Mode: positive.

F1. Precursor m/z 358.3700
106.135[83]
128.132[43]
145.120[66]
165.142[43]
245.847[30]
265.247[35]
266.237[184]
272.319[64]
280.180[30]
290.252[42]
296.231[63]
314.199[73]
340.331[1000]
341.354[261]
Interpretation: Best ion formula, uncertain: C22H48NO2+. This scan alone may not settle the call. Eluted at 16.5 min.

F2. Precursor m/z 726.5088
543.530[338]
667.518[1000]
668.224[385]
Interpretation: Best ion formula, uncertain: C38H74NNaO8P+. This scan alone may not settle the call. Eluted at 16.4 min.

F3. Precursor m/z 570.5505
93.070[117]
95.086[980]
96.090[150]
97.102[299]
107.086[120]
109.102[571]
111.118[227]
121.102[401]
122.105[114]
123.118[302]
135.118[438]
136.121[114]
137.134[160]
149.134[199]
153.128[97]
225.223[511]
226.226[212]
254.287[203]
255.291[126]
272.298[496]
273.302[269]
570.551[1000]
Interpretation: Low-mass fragments fit 153.128 C10H17O+, 149.134 C11H17+, 137.134 C10H17+, 135.118 C10H15+, 123.118 C9H15+, 121.102 C9H13+, 111.118 C8H15+, 109.102 C8H13+, 107.086 C8H11+, 97.102 C7H13+, 95.086 C7H11+, 93.070 C7H9+. Eluted at 16.3 min.

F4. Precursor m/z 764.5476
194.933[1000] "C3O8P+"
522.374[35]
569.667[47]
570.552[759]
591.549[42] "C35H76O4P+"
592.521[980]
610.541[120]
Interpretation: Best ion formula, uncertain: C40H79NO10P+. Eluted at 16.4 min.

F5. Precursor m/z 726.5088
146.983[1000] "C2H5NaO4P+"
413.208[30]
521.460[473] "C33H61O4+"
543.442[665] "C33H60NaO4+"
667.435[257] "C35H65NaO8P+"
726.509[106] "precursor"
Interpretation: Likely formula C38H74NO8P ([M+Na]+, ion C38H74NNaO8P+). Likely class: Glycerophospholipids. Eluted at 16.4 min.

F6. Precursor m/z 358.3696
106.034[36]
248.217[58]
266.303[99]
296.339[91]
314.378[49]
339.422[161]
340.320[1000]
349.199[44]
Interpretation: Best ion formula, uncertain: C22H48NO2+. Eluted at 16.3 min.

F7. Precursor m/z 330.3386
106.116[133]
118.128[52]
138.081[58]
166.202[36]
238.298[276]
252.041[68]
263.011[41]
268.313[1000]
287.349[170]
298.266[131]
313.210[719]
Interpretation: Composition C20H44NO2+; not identified further. Some main peaks are unassigned, so the spectrum may be mixed. Eluted at 16.4 min.

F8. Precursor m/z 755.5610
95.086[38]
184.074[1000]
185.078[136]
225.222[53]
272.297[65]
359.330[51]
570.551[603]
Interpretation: Tentative formulas, best first: C45H75N2O7+, score 0.30. Eluted at 16.4 min.

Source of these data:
Sample origin: Homo sapiens
MS platform: LTQ Orbitrap Velos
Material: cells
Time: 48 h
Strain: HEK293T
Treatment: viral protein orf7b plasmid
Project: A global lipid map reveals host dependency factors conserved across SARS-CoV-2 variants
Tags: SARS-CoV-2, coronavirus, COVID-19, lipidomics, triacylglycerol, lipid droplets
